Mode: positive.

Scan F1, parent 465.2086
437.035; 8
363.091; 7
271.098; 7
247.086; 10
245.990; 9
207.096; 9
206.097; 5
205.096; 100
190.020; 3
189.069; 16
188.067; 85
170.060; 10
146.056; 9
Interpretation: Tentative composition C25H29N4O5+. tR 82 s.
Annotated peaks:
146.056: C4H8N3O3+
170.060: C11H8NO+
188.067: C6H10N3O4+
205.096: C11H13N2O2+
207.096: C7H15N2O5+
247.086: C16H11N2O+
Possible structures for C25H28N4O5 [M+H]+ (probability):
O=C(O)C(Cc1c[nH]c2ccccc12)NC(=O)C(Cc1ccc(O)cc1)NC(=O)C1CCCN1 15%
O=C(O)C(Cc1c[nH]c2ccccc12)NC(=O)C(Cc1ccccc1)NC(=O)C1CC(O)CN1 (in silico) 4%
none of these 81%

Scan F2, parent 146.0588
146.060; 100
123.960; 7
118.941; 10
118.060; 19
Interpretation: Tentative composition C9H8NO+. May be an in-source fragment. tR 83 s.

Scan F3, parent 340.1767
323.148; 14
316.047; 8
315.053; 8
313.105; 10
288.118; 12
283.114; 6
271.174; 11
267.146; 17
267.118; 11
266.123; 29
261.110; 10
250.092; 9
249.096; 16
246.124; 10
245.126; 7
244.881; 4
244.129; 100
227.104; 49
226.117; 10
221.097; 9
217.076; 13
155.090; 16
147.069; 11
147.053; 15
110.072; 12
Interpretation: Tentatively Alogliptin, Cn1c(=O)cc(N2CCCC(N)C2)n(Cc2ccccc2C#N)c1=O (C18H21N5O2, [M+H]+). tR 111 s.
Annotated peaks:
217.076: C15H9N2+
245.126: C14H17N2O2+
246.124: C13H16N3O2+
261.110: C16H13N4+
267.146: C17H19N2O+
323.148: C18H19N4O2+
Possible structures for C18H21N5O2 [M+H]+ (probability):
Alogliptin, Cn1c(=O)cc(N2CCCC(N)C2)n(Cc2ccccc2C#N)c1=O 61%
none of these 39%

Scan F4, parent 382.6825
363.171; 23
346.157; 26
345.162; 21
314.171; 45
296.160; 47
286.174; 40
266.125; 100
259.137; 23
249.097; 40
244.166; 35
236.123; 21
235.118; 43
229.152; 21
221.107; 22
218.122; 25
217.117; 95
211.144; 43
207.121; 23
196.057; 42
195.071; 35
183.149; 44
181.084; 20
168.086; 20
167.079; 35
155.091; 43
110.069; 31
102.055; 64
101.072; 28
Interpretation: Small ions: 102.055 C4H8NO2+, 101.072 C4H9N2O+. tR 131 s.

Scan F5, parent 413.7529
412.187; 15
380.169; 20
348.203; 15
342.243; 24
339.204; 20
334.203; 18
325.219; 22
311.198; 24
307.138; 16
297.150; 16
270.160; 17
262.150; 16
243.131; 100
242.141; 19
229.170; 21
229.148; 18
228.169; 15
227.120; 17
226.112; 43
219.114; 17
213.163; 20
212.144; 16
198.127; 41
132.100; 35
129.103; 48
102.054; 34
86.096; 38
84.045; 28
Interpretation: Small ions: 129.103 C6H13N2O+, 102.054 C4H8NO2+, 86.096 C5H12N+, 84.045 C4H6NO+. Commonly read as 86.096 (leucine or isoleucine immonium), 84.045 (glutamate or glutamine fragment), though other structures fit. tR 176 s.

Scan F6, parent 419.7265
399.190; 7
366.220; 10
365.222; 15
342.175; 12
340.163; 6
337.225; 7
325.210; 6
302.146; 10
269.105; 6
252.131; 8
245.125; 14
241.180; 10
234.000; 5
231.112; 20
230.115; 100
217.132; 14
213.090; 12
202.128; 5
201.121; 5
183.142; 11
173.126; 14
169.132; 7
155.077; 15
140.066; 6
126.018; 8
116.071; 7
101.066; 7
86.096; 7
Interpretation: Small ions: 116.071 C5H10NO2+, 86.096 C5H12N+. tR 181 s.

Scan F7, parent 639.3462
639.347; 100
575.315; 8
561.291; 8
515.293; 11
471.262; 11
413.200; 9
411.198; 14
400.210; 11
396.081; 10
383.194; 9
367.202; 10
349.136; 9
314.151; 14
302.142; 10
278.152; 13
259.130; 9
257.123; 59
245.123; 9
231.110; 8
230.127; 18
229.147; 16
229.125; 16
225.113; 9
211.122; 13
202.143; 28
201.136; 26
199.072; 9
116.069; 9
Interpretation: Small ions: 116.069 C5H10NO2+. tR 199 s.

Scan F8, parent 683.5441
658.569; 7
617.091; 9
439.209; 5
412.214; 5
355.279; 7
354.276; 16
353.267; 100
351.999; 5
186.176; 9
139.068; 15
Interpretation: Tentative composition C38H76NaO8+. This scan alone may not settle the call. tR 434 s.

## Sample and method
Organism: Staphylococcus aureus
MS platform: maXis
Extract: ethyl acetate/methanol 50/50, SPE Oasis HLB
Clinical group: atopic dermatitis
Material: bacterial isolate extract
Project: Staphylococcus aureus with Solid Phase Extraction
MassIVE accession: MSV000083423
